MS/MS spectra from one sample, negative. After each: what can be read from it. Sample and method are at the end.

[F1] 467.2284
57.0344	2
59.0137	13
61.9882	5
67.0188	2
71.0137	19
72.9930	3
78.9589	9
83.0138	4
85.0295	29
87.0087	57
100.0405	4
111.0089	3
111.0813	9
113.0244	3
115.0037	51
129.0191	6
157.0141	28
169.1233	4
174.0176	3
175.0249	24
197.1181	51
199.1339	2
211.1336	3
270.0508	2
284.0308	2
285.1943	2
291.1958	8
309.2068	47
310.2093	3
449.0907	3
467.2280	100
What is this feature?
Ion formula probably C24H35O9-. (p = 0.81). Collision energy 27.5.
Assigned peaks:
- m/z 57.0344 C3H5O-
- m/z 59.0137 C2H3O2-
- m/z 71.0137 C3H3O2-
- m/z 72.9930 C2HO3-
- m/z 83.0138 C4H3O2-
- m/z 85.0295 C4H5O2-
- m/z 87.0087 C3H3O3-
- m/z 111.0089 C5H3O3-
- m/z 111.0813 C7H11O-
- m/z 113.0244 C5H5O3-
- m/z 115.0037 C4H3O4-
- m/z 129.0191 C5H5O4-
- m/z 157.0141 C6H5O5-
- m/z 169.1233 C10H17O2-
- m/z 175.0249 C6H7O6-
- m/z 197.1181 C11H17O3-
- m/z 211.1336 C12H19O3-
- m/z 309.2068 C18H29O4-
- m/z 467.2280 C24H35O9- (precursor)

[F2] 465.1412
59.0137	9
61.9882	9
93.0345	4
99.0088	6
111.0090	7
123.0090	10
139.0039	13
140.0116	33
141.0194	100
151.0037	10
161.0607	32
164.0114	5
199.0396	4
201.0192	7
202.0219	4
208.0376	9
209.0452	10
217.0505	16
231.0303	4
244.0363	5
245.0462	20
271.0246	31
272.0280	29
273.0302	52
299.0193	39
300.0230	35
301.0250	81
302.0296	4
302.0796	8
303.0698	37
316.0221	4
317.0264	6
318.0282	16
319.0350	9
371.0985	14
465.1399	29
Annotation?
Formula candidates: C23H21N4O7-, score 0.23. By mass alone: 111.0090 C5H3O3-, 99.0088 C4H3O3-, 59.0137 C2H3O2-. Collision energy 27.5.

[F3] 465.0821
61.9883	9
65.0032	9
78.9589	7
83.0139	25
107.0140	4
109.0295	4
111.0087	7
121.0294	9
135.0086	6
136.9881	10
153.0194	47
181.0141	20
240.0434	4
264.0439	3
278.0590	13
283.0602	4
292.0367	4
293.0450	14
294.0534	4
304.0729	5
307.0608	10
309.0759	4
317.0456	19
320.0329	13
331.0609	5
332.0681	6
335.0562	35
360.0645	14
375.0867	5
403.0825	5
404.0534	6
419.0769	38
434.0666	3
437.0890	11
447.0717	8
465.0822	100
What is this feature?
Ion formula probably C24H17O10-. (p = 0.60). Collision energy 27.5.
Assigned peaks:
- m/z 65.0032 C4HO-
- m/z 83.0139 C4H3O2-
- m/z 109.0295 C6H5O2-
- m/z 111.0087 C5H3O3-
- m/z 121.0294 C7H5O2-
- m/z 153.0194 C7H5O4-
- m/z 181.0141 C8H5O5-
- m/z 278.0590 C17H10O4-•
- m/z 293.0450 C17H9O5-
- m/z 307.0608 C18H11O5-
- m/z 331.0609 C20H11O5-
- m/z 335.0562 C19H11O6-
- m/z 360.0645 C21H12O6-•
- m/z 375.0867 C22H15O6- loss of C2H2O4
- m/z 403.0825 C23H15O7- loss of CH2O3
- m/z 404.0534 C22H12O8-•
- m/z 419.0769 C23H15O8- loss of CH2O2
- m/z 437.0890 C23H17O9- loss of CO
- m/z 447.0717 C24H15O9- loss of H2O
- m/z 465.0822 C24H17O10- (precursor)

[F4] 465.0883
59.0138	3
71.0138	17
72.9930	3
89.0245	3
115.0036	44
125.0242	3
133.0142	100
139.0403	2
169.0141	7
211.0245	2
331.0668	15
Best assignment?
Ion C17H21O15-, likely [M-H]- of C17H22O15; structure open. (p = 0.75). Collision energy 27.5.
Assigned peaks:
- m/z 71.0138 C3H3O2-
- m/z 115.0036 C4H3O4-
- m/z 133.0142 C4H5O5-
- m/z 169.0141 C7H5O5-
- m/z 331.0668 C13H15O10-

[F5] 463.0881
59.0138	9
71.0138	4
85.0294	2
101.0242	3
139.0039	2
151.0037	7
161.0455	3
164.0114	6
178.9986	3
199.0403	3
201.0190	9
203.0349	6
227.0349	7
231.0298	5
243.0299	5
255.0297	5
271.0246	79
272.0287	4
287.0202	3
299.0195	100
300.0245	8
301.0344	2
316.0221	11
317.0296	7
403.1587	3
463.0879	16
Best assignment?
Likely Hyperoside, O=c1c(OC2OC(CO)C(O)C(O)C2O)c(-c2ccc(O)c(O)c2)oc2cc(O)cc(O)c12 or a close isomer (C21H20O12, [M-H]-). Likely class: Flavonoids. (p = 0.77). Collision energy 27.5.
Assigned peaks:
- m/z 59.0138 C2H3O2-
- m/z 71.0138 C3H3O2-
- m/z 203.0349 C11H7O4-
- m/z 227.0349 C13H7O4-
- m/z 231.0298 C12H7O5-
- m/z 243.0299 C13H7O5-
- m/z 316.0221 C15H8O8-•
- m/z 317.0296 C15H9O8-
- m/z 463.0879 C21H19O12- (precursor)

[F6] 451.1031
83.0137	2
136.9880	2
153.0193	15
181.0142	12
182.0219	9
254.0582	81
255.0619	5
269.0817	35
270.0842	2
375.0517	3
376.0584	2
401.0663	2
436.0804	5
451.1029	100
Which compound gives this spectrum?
Formula candidates: C24H19O9-, score 0.89. Top candidate: [M-H]- of C24H20O9. Assuming C24H19O9-: main product ions: 269.0817 C16H13O4-, 181.0142 C8H5O5-, 153.0193 C7H5O4-. Collision energy 27.5.

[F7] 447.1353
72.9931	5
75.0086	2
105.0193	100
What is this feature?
Formula candidates: C15H27O15-, score 0.64; C28H19N2O4-, score 0.36. Assuming C15H27O15-: fragment formulas: 105.0193 C3H5O4-, 72.9931 C2HO3-. Collision energy 27.5.

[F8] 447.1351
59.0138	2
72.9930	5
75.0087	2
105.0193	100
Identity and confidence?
Formula candidates: C15H27O15-, score 0.63; C28H19N2O4-, score 0.37. Assuming C15H27O15-: fragment formulas: 105.0193 C3H5O4-, 72.9930 C2HO3-. Collision energy 27.5.

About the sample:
Species named by the depositors: Pleuropterus multiflorus
Acquired on: Q Exactive
Dataset: Reference metabolome of Pleuropterus multiflorus, several tissues, redundant spectra removed
